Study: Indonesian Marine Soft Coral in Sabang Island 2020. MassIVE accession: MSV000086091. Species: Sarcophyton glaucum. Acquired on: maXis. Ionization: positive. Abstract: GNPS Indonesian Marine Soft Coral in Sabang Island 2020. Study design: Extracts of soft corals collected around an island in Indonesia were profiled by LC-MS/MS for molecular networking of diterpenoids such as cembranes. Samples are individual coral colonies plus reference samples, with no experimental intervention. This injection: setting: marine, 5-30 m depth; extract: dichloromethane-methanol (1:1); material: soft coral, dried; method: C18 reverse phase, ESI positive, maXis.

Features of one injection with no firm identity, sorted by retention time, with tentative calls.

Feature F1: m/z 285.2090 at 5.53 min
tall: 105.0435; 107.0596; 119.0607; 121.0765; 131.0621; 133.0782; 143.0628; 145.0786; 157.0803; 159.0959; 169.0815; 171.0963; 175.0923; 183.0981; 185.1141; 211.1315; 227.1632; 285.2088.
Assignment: Small ions: 121.0765 C7H9N2+, 119.0607 C7H7N2+.

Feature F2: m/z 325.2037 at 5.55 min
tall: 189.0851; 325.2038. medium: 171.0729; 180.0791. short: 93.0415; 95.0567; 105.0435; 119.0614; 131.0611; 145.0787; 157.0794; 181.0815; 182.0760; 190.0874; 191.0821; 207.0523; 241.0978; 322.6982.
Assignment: No confident match or formula.

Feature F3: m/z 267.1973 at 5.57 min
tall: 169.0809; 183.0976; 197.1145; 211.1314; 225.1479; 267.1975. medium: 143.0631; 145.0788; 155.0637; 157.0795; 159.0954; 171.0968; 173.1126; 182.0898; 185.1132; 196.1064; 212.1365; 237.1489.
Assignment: Not annotated.

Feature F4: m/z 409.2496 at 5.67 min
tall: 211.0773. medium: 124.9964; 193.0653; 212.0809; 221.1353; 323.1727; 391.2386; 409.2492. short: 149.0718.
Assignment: Ion formula probably C25H33N2O3+.

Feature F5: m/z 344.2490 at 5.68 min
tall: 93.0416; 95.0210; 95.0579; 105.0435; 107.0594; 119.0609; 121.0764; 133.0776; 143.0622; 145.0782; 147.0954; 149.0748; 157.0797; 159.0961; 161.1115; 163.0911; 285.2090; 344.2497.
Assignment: Small ions: 121.0764 C7H9N2+, 119.0609 C7H7N2+.

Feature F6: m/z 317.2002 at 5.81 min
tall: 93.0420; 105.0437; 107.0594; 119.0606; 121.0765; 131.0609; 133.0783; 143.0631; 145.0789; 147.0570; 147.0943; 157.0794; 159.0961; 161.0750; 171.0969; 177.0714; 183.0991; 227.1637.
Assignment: Small ions: 131.0609 C8H7N2+, 121.0765 C7H9N2+, 119.0606 C7H7N2+.

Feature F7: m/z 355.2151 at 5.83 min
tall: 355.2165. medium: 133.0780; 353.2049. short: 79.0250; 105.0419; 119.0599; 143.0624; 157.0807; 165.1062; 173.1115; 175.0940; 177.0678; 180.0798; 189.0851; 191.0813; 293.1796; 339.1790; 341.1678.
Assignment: Small ions: 119.0599 C7H7N2+.

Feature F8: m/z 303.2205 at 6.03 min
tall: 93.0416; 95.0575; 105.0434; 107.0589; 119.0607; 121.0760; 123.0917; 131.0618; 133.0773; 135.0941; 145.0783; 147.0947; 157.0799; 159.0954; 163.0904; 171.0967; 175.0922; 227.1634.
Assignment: Not annotated.

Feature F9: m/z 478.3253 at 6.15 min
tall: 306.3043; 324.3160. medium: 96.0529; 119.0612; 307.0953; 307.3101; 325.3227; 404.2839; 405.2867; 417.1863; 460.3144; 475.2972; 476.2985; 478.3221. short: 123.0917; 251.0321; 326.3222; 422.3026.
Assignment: Precursor loses H2O to 460.3144. Small ions: 123.0917 C7H11N2+.

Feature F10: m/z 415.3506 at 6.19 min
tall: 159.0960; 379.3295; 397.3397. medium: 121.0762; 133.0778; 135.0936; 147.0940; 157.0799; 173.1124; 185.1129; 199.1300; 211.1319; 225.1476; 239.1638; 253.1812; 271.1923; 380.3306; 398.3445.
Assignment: Precursor loses H2O to 397.3397, 2 H2O to 379.3295. Small ions: 121.0762 C7H9N2+.

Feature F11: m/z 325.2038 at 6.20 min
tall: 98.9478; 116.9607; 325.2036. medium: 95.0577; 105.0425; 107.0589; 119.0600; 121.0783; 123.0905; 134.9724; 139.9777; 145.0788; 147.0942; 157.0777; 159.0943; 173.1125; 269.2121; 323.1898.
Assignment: Small ions: 119.0600 C7H7N2+.

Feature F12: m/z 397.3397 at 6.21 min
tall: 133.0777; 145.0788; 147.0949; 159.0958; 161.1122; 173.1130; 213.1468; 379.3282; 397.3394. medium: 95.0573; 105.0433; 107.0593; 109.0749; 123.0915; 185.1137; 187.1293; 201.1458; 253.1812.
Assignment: Precursor loses H2O to 379.3282. Small ions: 123.0915 C7H11N2+.

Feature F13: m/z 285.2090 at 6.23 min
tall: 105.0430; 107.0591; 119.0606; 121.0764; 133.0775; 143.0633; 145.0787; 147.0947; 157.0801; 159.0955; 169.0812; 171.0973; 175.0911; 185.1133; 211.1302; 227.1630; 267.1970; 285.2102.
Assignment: Precursor loses H2O to 267.1970. Small ions: 121.0764 C7H9N2+, 119.0606 C7H7N2+.

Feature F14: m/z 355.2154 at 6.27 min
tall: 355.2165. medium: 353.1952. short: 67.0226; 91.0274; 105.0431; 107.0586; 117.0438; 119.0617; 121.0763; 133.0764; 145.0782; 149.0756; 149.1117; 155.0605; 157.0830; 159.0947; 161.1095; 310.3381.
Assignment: Small ions: 121.0763 C7H9N2+.

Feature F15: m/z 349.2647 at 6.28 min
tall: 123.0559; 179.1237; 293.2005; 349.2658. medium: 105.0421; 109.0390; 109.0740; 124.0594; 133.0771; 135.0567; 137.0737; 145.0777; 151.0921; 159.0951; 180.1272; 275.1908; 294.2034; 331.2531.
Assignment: Precursor loses H2O to 331.2531, C4H8 to 293.2005. Small ions: 123.0559 C6H7N2O+.

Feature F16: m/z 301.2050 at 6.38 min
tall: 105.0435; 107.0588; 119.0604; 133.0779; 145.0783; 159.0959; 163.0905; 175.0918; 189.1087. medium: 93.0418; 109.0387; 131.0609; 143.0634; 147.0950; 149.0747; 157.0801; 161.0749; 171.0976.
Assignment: No confident match or formula.

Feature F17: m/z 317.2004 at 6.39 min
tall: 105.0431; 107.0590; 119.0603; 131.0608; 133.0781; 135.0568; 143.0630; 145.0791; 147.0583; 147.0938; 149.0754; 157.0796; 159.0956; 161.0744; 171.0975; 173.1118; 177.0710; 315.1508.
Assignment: Small ions: 131.0608 C8H7N2+, 119.0603 C7H7N2+.

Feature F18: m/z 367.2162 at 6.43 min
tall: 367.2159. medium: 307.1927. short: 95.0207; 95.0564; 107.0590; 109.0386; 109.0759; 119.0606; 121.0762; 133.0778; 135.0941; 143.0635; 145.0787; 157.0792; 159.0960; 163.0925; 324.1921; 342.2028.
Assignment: Small ions: 121.0762 C7H9N2+, 119.0606 C7H7N2+, 109.0759 C6H9N2+.

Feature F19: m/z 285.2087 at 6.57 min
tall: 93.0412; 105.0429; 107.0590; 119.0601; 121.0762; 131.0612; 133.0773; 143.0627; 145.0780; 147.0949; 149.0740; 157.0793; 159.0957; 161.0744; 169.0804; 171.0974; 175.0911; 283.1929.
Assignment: Small ions: 121.0762 C7H9N2+, 119.0601 C7H7N2+.

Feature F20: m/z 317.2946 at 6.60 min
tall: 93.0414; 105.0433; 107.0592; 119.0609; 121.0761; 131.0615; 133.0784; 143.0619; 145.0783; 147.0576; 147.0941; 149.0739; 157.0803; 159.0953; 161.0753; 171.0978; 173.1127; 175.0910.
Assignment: Small ions: 121.0761 C7H9N2+, 119.0609 C7H7N2+.

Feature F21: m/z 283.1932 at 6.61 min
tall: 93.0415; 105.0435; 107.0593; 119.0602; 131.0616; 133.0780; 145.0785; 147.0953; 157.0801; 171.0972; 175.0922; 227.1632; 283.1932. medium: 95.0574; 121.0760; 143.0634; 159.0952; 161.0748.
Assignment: Small ions: 121.0760 C7H9N2+, 119.0602 C7H7N2+.

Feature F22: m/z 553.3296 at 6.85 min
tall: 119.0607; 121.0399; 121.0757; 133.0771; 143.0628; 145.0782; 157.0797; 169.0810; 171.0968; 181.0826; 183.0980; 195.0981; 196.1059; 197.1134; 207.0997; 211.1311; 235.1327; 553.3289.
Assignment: Small ions: 121.0757 C7H9N2+, 119.0607 C7H7N2+.

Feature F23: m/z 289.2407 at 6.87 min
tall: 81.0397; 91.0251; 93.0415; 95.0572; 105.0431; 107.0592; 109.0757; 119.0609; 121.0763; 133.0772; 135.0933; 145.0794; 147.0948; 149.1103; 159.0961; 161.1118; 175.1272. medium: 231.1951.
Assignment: Small ions: 121.0763 C7H9N2+, 119.0609 C7H7N2+.

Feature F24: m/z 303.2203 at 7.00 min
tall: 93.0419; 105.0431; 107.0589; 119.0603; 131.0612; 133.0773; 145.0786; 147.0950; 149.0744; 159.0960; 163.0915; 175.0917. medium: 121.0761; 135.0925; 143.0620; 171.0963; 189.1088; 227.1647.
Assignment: Unknown.

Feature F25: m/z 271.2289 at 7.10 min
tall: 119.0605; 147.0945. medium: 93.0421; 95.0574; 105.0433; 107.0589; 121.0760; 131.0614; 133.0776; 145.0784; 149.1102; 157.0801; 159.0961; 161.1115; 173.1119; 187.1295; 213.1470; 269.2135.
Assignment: Unknown.
